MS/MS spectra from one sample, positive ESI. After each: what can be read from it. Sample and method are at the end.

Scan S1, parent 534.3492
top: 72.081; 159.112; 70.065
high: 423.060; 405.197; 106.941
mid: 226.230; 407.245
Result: Fragments with one fitting formula: 159.112 C7H15N2O2+, 72.081 C4H10N+, 70.065 C4H8N+. Possible markers: 70.065 (proline immonium). The spectrum may be mixed. It comes off at 5.3 min. Collision energy 50.

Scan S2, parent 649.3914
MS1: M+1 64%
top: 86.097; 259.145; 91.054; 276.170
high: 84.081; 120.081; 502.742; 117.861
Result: Ion formula probably C32H53N6O8+. Confidence 0.54. It comes off at 5.3 min. Collision energy 50.
Fragment ions: 276.170 = C15H22N3O2+; 259.145 = C15H19N2O2+; 120.081 = C8H10N+; 91.054 = C7H7+; 86.097 = C5H12N+; 84.081 = C5H10N+

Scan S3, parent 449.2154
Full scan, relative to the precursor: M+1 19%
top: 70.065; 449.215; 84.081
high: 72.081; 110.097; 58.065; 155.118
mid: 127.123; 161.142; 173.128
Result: Likely CC(C)C(N)C(=O)NC(C(=O)N1CCCC1C(=O)N1CCCC1C(=O)O)C(C)C or a close isomer (C20H34N4O5, [M+K]+). Another ion of the same compound would help confirm this. Confidence 0.74. It comes off at 5.3 min. Collision energy 50.
Fragment ions: 449.215 = C20H34KN4O5+ (precursor); 173.128 = C8H17N2O2+; 155.118 = C8H15N2O+; 127.123 = C7H15N2+; 110.097 = C7H12N+; 84.081 = C5H10N+; 72.081 = C4H10N+; 70.065 = C4H8N+; 58.065 = C3H8N+

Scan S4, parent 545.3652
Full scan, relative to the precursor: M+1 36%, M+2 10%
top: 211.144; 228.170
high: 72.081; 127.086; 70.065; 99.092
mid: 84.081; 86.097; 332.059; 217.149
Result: Formula candidates: C25H49N6O7+ (score 0.13, explains 87%). Fragments with one fitting formula: 127.086 C6H11N2O+, 99.092 C5H11N2+, 86.097 C5H12N+, 84.081 C5H10N+, 72.081 C4H10N+, 70.065 C4H8N+. Possible markers: 86.097 (leucine or isoleucine immonium), 84.081 (lysine or pipecolate immonium), 70.065 (proline immonium). It comes off at 5.3 min. Collision energy 50.

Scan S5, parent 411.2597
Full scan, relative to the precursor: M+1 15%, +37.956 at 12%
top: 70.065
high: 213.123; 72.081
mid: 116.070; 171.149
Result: Tentatively CC(C)C(N)C(=O)NC(C(=O)N1CCCC1C(=O)N1CCCC1C(=O)O)C(C)C or a related isomer (C20H34N4O5, [M+H]+). Class: Polypeptides. Confidence 0.56. It comes off at 5.3 min. Collision energy 50.
Structure candidates for C20H34N4O5 [M+H]+, most likely first: 0.56 CC(C)C(N)C(=O)NC(C(=O)N1CCCC1C(=O)N1CCCC1C(=O)O)C(C)C; 0.44 none of these
Fragment ions: 213.123 = C10H17N2O3+; 171.149 = C9H19N2O+; 116.070 = C5H10NO2+; 72.081 = C4H10N+; 70.065 = C4H8N+

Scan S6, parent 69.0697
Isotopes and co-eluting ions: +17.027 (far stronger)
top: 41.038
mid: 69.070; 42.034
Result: Ion formula probably C5H9+. Confidence 0.88. It comes off at 5.3 min. Collision energy 50.
Structure candidates for C5H10O [M+H-H2O]+, most likely first: 0.11 2-methyl-3-buten-2-ol, C=CC(C)(C)O; 0.04 PRENOL, CC(C)=CCO; 0.85 none of these
Fragment ions: 69.070 = C5H9+ (precursor); 41.038 = C3H5+ (C2H4 lost)

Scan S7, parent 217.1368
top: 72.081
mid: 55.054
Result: Ion formula probably C10H21N2OS+. May be an in-source fragment. Confidence 0.83. The spectrum may be mixed. It comes off at 5.3 min. Collision energy 50.
Fragment ions: 72.081 = C4H10N+; 55.054 = C4H7+

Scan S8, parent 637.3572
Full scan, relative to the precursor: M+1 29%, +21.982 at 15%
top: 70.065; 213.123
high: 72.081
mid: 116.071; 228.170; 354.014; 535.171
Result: Fragments with one fitting formula: 116.071 C5H10NO2+, 72.081 C4H10N+, 70.065 C4H8N+. Possible markers: 70.065 (proline immonium). It comes off at 5.3 min. Collision energy 50.

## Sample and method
Organism or sample type: Escherichia coli
MS platform: Thermo Orbitrap Exploris 240
Material: culture supernatant
Time: 0 h
Strain: clinical isolate
Treatment: untreated growth control
Data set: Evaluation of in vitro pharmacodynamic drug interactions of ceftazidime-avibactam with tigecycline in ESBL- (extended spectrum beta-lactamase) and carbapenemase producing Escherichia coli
